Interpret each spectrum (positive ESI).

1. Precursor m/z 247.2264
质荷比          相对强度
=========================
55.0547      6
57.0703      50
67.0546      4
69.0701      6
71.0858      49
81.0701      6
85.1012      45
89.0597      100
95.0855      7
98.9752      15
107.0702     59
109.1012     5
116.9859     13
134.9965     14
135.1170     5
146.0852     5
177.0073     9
[M+H]+ of C14H30O3; a weak lead is 2-(2-decoxyethoxy)ethanol, CCCCCCCCCCOCCOCCO or something close to it. Likely class: Organooxygen compounds. Confidence 0.67. Eluted at 6.2 min.
Peak formulas, by exact mass: 135.1170 C10H15+ | 109.1012 C8H13+ | 107.0702 C4H11O3+ | 95.0855 C7H11+ | 85.1012 C6H13+ | 81.0701 C6H9+ | 71.0858 C5H11+ | 69.0701 C5H9+ | 67.0546 C5H7+ | 57.0703 C4H9+ | 55.0547 C4H7+
Structure candidates for C14H30O3 [M+H]+, most likely first: 2-(2-decoxyethoxy)ethanol, CCCCCCCCCCOCCOCCO (67%) | not listed (33%)

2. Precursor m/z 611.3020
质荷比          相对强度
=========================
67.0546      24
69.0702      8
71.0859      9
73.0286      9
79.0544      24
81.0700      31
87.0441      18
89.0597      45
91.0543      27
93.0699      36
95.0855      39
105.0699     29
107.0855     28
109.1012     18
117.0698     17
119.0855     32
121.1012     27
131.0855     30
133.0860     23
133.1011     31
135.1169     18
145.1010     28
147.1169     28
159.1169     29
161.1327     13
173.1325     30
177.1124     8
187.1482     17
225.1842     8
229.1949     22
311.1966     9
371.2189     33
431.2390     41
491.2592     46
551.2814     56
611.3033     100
Precursor loses C2H4O2 to 551.2814, C6H12O6 to 431.2390. Low-mass fragments fit 173.1325 C13H17+, 161.1327 C12H17+, 159.1169 C12H15+, 147.1169 C11H15+, 145.1010 C11H13+, 135.1169 C10H15+, 131.0855 C10H11+, 121.1012 C9H13+, 119.0855 C9H11+, 117.0698 C9H9+, 109.1012 C8H13+, 107.0855 C8H11+, 105.0699 C8H9+, 95.0855 C7H11+, 93.0699 C7H9+, 91.0543 C7H7+, 89.0597 C4H9O2+, 87.0441 C4H7O2+, 81.0700 C6H9+, 79.0544 C6H7+, 73.0286 C3H5O2+, 71.0859 C5H11+, 69.0702 C5H9+, 67.0546 C5H7+. Possible markers: 91.0543 (benzyl or tropylium), 89.0597 (polyethylene glycol unit). Tentative formulas, best first: C26H47N2O14+ (score 0.20, explains 100%). Eluted at 6.2 min.

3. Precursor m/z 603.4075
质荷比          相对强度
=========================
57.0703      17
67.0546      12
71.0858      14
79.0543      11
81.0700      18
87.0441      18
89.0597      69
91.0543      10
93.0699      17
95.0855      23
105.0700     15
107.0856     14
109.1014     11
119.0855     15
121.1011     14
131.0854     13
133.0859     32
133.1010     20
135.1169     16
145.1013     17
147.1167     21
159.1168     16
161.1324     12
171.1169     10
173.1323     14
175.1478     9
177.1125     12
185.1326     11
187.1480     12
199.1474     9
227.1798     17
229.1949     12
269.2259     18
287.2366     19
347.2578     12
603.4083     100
Best ion formula, uncertain: C32H59O10+. Another ion of the same compound would help confirm this. Confidence 0.54. Eluted at 6.2 min.
Peak formulas, by exact mass: 603.4083 C32H59O10+ (precursor) | 287.2366 C20H31O+ | 269.2259 C20H29+ | 229.1949 C17H25+ | 227.1798 C17H23+ | 199.1474 C15H19+ | 187.1480 C14H19+ | 185.1326 C14H17+ | 177.1125 C8H17O4+ | 175.1478 C13H19+ | 173.1323 C13H17+ | 171.1169 C13H15+ | 161.1324 C12H17+ | 159.1168 C12H15+ | 147.1167 C11H15+ | 145.1013 C11H13+ | 135.1169 C10H15+ | 131.0854 C10H11+ | 121.1011 C9H13+ | 119.0855 C9H11+ | 109.1014 C8H13+ | 107.0856 C8H11+ | 105.0700 C8H9+ | 95.0855 C7H11+ | 93.0699 C7H9+ | 91.0543 C7H7+ | 89.0597 C4H9O2+ | 87.0441 C4H7O2+ | 81.0700 C6H9+ | 79.0543 C6H7+ | 71.0858 C5H11+ | 67.0546 C5H7+ | 57.0703 C4H9+

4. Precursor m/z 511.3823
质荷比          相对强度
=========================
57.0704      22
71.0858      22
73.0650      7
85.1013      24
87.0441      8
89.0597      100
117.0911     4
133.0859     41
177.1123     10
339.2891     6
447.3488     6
[M+H]+ of C26H54O9; a weak lead is CCCCCCCCCCOCCOCCOCCOCCOCCOCCOCCOCCO or something close to it. Likely class: Organooxygen compounds. Confidence 0.60. Eluted at 6.2 min.
Peak formulas, by exact mass: 177.1123 C8H17O4+ | 117.0911 C6H13O2+ | 89.0597 C4H9O2+ | 87.0441 C4H7O2+ | 85.1013 C6H13+ | 73.0650 C4H9O+ | 71.0858 C5H11+ | 57.0704 C4H9+
Structure candidates for C26H54O9 [M+H]+, most likely first: CCCCCCCCCCOCCOCCOCCOCCOCCOCCOCCOCCO (60%) | not listed (40%)

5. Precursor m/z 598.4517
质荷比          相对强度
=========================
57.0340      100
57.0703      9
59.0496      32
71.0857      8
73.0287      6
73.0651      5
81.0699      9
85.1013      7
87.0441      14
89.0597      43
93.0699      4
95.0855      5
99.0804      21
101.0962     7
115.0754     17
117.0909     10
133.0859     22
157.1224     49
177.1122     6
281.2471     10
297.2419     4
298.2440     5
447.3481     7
C30H64NO10+; most likely C30H60O10 as [M+NH4]+. No structure assigned. Confidence 0.81. Eluted at 6.2 min.
Peak formulas, by exact mass: 297.2419 C18H33O3+ | 281.2471 C18H33O2+ | 177.1122 C8H17O4+ | 157.1224 C9H17O2+ | 117.0909 C6H13O2+ | 115.0754 C6H11O2+ | 101.0962 C6H13O+ | 99.0804 C6H11O+ | 95.0855 C7H11+ | 93.0699 C7H9+ | 89.0597 C4H9O2+ | 87.0441 C4H7O2+ | 85.1013 C6H13+ | 81.0699 C6H9+ | 73.0651 C4H9O+ | 73.0287 C3H5O2+ | 71.0857 C5H11+ | 59.0496 C3H7O+ | 57.0703 C4H9+ | 57.0340 C3H5O+
Structure candidates for C30H60O10 [M+NH4]+, most likely first: C=CCOCC(C)OCC(C)OCC(C)OCC(C)OCC(C)OCC(C)OCC(C)OCC(C)OCC(C)O (in silico) (7%) | C=CCOC(C)COC(C)COC(C)COC(C)COC(C)COC(C)COC(C)COC(C)COC(C)CO (in silico) (4%) | not listed (89%)

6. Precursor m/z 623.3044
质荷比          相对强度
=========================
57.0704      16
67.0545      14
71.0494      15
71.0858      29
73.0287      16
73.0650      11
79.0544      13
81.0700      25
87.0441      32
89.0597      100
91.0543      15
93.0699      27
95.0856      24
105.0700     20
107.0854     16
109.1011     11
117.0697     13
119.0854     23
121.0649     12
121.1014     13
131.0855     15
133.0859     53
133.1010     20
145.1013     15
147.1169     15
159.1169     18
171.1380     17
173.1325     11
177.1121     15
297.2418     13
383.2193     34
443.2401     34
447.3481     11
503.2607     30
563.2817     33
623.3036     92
Precursor loses C2H4O2 to 563.2817, C6H12O6 to 443.2401. Low-mass fragments fit 173.1325 C13H17+, 159.1169 C12H15+, 147.1169 C11H15+, 145.1013 C11H13+, 131.0855 C10H11+, 121.1014 C9H13+, 121.0649 C8H9O+, 119.0854 C9H11+, 117.0697 C9H9+, 109.1011 C8H13+, 107.0854 C8H11+, 105.0700 C8H9+, 95.0856 C7H11+, 93.0699 C7H9+, 91.0543 C7H7+, 89.0597 C4H9O2+, 87.0441 C4H7O2+, 81.0700 C6H9+, 79.0544 C6H7+, 73.0650 C4H9O+, 73.0287 C3H5O2+, 71.0858 C5H11+, 71.0494 C4H7O+, 67.0545 C5H7+, 57.0704 C4H9+. Possible markers: 91.0543 (benzyl or tropylium), 89.0597 (polyethylene glycol unit). Tentative formulas, best first: C30H48NaO12+ (score 0.13, explains 100%). Eluted at 6.2 min.

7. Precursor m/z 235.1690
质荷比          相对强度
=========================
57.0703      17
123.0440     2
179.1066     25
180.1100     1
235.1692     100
[M+H]+ of C15H22O2, probably 3,5-Ditert-butyl-4-hydroxybenzaldehyde, CC(C)(C)c1cc(C=O)cc(C(C)(C)C)c1O. Confidence 0.88. Eluted at 6.2 min.
Peak formulas, by exact mass: 235.1692 C15H23O2+ (precursor) | 179.1066 C11H15O2+ from *c1cc(C=O)cc(C(C)(C)C)c1O | 123.0440 C7H7O2+ | 57.0703 C4H9+ from *C(C)(C)C
Structure candidates for C15H22O2 [M+H]+, most likely first: 3,5-Ditert-butyl-4-hydroxybenzaldehyde, CC(C)(C)c1cc(C=O)cc(C(C)(C)C)c1O (88%) | 3,5-Di-tert-butylsalicylaldehyde, CC(C)(C)c1cc(C=O)c(O)c(C(C)(C)C)c1 (6%) | not listed (6%)

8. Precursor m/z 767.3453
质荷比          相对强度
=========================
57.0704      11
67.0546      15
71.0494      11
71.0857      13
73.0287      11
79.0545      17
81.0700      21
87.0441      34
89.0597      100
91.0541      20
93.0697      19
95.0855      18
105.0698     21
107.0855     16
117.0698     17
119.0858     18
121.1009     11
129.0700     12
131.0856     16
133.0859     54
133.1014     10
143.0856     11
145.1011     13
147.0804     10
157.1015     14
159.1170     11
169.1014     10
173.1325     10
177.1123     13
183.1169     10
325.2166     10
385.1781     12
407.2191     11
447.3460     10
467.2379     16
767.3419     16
C36H56NaO16+; most likely C36H56O16 as [M+Na]+. No structure assigned. Another ion of the same compound would help confirm this. Confidence 0.73. Eluted at 6.2 min.
Peak formulas, by exact mass: 767.3419 C36H56NaO16+ (precursor) | 407.2191 C24H32NaO4+ | 325.2166 C22H29O2+ | 183.1169 C14H15+ | 177.1123 C8H17O4+ | 173.1325 C13H17+ | 169.1014 C13H13+ | 159.1170 C12H15+ | 157.1015 C12H13+ | 147.0804 C10H11O+ | 145.1011 C11H13+ | 143.0856 C11H11+ | 131.0856 C10H11+ | 129.0700 C10H9+ | 121.1009 C9H13+ | 119.0858 C9H11+ | 117.0698 C9H9+ | 107.0855 C8H11+ | 105.0698 C8H9+ | 95.0855 C7H11+ | 93.0697 C7H9+ | 91.0541 C7H7+ | 89.0597 C4H9O2+ | 87.0441 C4H7O2+ | 81.0700 C6H9+ | 79.0545 C6H7+ | 73.0287 C3H5O2+ | 71.0857 C5H11+ | 71.0494 C4H7O+ | 67.0546 C5H7+ | 57.0704 C4H9+

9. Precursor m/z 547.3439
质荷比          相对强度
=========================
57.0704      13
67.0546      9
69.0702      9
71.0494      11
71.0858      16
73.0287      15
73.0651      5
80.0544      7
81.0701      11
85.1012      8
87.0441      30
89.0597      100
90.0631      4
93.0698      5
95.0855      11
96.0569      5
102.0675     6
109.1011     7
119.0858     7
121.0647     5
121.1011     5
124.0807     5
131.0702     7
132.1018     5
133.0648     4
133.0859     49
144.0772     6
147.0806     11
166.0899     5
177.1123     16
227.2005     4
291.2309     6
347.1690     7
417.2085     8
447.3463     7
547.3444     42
Best ion formula, uncertain: C26H52NaO10+. Another ion of the same compound would help confirm this. Confidence 0.68. Eluted at 6.2 min.
Peak formulas, by exact mass: 547.3444 C26H52NaO10+ (precursor) | 417.2085 C18H34NaO9+ | 347.1690 C14H28NaO8+ | 227.2005 C14H27O2+ | 177.1123 C8H17O4+ | 147.0806 C10H11O+ | 133.0648 C9H9O+ | 131.0702 C6H11O3+ | 121.1011 C9H13+ | 121.0647 C8H9O+ | 119.0858 C9H11+ | 109.1011 C8H13+ | 95.0855 C7H11+ | 93.0698 C7H9+ | 89.0597 C4H9O2+ | 87.0441 C4H7O2+ | 85.1012 C6H13+ | 81.0701 C6H9+ | 73.0651 C4H9O+ | 73.0287 C3H5O2+ | 71.0858 C5H11+ | 71.0494 C4H7O+ | 69.0702 C5H9+ | 67.0546 C5H7+ | 57.0704 C4H9+

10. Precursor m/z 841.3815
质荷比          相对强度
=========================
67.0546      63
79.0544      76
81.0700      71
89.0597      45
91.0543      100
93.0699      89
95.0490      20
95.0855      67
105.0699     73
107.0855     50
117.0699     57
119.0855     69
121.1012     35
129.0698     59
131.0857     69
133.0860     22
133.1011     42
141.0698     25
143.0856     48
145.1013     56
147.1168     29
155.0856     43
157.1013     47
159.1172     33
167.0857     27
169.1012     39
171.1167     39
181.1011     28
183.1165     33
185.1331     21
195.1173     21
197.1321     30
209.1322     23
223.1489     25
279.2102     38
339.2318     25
Low-mass fragments fit 171.1167 C13H15+, 169.1012 C13H13+, 159.1172 C12H15+, 157.1013 C12H13+, 155.0856 C12H11+, 147.1168 C11H15+, 145.1013 C11H13+, 143.0856 C11H11+, 141.0698 C11H9+, 131.0857 C10H11+, 129.0698 C10H9+, 121.1012 C9H13+, 119.0855 C9H11+, 117.0699 C9H9+, 107.0855 C8H11+, 105.0699 C8H9+, 95.0855 C7H11+, 93.0699 C7H9+, 91.0543 C7H7+, 89.0597 C4H9O2+, 81.0700 C6H9+, 79.0544 C6H7+, 67.0546 C5H7+. Possible markers: 91.0543 (benzyl or tropylium), 89.0597 (polyethylene glycol unit). Eluted at 6.2 min.

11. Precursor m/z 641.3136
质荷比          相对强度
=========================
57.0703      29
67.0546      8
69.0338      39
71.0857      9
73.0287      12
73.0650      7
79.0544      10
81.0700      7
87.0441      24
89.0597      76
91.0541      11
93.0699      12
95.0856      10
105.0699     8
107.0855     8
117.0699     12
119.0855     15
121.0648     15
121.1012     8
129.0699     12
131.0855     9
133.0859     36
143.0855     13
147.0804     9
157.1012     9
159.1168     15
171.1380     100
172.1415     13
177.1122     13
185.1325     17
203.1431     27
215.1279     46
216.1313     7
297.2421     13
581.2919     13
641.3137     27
Precursor loses C2H4O2 to 581.2919. Low-mass fragments fit 159.1168 C12H15+, 157.1012 C12H13+, 143.0855 C11H11+, 131.0855 C10H11+, 129.0699 C10H9+, 121.1012 C9H13+, 119.0855 C9H11+, 117.0699 C9H9+, 107.0855 C8H11+, 105.0699 C8H9+, 95.0856 C7H11+, 93.0699 C7H9+, 91.0541 C7H7+, 89.0597 C4H9O2+, 87.0441 C4H7O2+, 81.0700 C6H9+, 79.0544 C6H7+, 73.0650 C4H9O+, 73.0287 C3H5O2+, 71.0857 C5H11+, 69.0338 C4H5O+, 67.0546 C5H7+, 57.0703 C4H9+. Possible markers: 89.0597 (polyethylene glycol unit). Tentative formulas, best first: C32H49O13+ (score 0.14, explains 93%). Eluted at 6.3 min.

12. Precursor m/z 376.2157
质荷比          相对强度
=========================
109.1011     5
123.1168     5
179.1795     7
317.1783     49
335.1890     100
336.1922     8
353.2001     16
Low-mass fragments fit 123.1168 C9H15+. Eluted at 6.3 min.

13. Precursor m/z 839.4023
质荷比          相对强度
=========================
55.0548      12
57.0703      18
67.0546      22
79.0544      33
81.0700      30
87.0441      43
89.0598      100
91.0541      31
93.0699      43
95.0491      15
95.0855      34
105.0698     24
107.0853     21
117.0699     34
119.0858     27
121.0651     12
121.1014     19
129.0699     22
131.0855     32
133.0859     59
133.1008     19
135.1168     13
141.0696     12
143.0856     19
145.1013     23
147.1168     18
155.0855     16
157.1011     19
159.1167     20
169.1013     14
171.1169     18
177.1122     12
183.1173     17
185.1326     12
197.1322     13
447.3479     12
Low-mass fragments fit 171.1169 C13H15+, 169.1013 C13H13+, 159.1167 C12H15+, 157.1011 C12H13+, 155.0855 C12H11+, 147.1168 C11H15+, 145.1013 C11H13+, 143.0856 C11H11+, 141.0696 C11H9+, 135.1168 C10H15+, 131.0855 C10H11+, 129.0699 C10H9+, 121.1014 C9H13+, 121.0651 C8H9O+, 119.0858 C9H11+, 117.0699 C9H9+, 107.0853 C8H11+, 105.0698 C8H9+, 95.0855 C7H11+, 95.0491 C6H7O+, 93.0699 C7H9+, 91.0541 C7H7+, 89.0598 C4H9O2+, 87.0441 C4H7O2+, 81.0700 C6H9+, 79.0544 C6H7+, 67.0546 C5H7+, 57.0703 C4H9+, 55.0548 C4H7+. Possible markers: 91.0541 (benzyl or tropylium), 89.0598 (polyethylene glycol unit). Eluted at 6.3 min.

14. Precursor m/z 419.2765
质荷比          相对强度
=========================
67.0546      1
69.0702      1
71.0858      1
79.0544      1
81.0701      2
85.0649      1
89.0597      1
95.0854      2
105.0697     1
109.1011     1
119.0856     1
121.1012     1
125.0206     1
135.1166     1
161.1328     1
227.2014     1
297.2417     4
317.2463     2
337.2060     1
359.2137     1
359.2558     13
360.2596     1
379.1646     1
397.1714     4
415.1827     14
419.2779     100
Best ion formula, uncertain: C23H40NaO5+. Confidence 0.59. Eluted at 6.3 min.
Peak formulas, by exact mass: 419.2779 C23H40NaO5+ (precursor) | 359.2558 C21H36NaO3+ loss of C2H4O2 | 297.2417 C18H33O3+ | 227.2014 C14H27O2+ | 161.1328 C12H17+ | 135.1166 C10H15+ | 125.0206 C4H6NaO3+ | 121.1012 C9H13+ | 119.0856 C9H11+ | 109.1011 C8H13+ | 105.0697 C8H9+ | 95.0854 C7H11+ | 85.0649 C5H9O+ | 81.0701 C6H9+ | 79.0544 C6H7+ | 71.0858 C5H11+ | 69.0702 C5H9+ | 67.0546 C5H7+

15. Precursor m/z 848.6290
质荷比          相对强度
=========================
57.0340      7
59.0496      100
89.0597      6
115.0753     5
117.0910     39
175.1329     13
[M+NH4]+ of C42H86O15, probably CC(O)COC(C)COC(C)COC(C)COC(C)COC(C)COC(C)COC(C)COC(C)COC(C)COC(C)COC(C)COC(C)COC(C)CO. Likely class: Organooxygen compounds. Confidence 0.78. Eluted at 6.3 min.
Peak formulas, by exact mass: 175.1329 C9H19O3+ | 117.0910 C6H13O2+ | 115.0753 C6H11O2+ | 89.0597 C4H9O2+ from *COC(C)CO | 59.0496 C3H7O+ | 57.0340 C3H5O+
Structure candidates for C42H86O15 [M+NH4]+, most likely first: CC(O)COC(C)COC(C)COC(C)COC(C)COC(C)COC(C)COC(C)COC(C)COC(C)COC(C)COC(C)COC(C)COC(C)CO (78%) | not listed (22%)

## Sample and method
Organism: Homo sapiens
Acquired on: Q Exactive
Study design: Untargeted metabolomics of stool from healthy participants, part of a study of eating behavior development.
Run details: clinical group: healthy; material: stool; method: C18 RP-UHPLC, Q Exactive, positive mode; extract: ethanol-water (9:1)
Data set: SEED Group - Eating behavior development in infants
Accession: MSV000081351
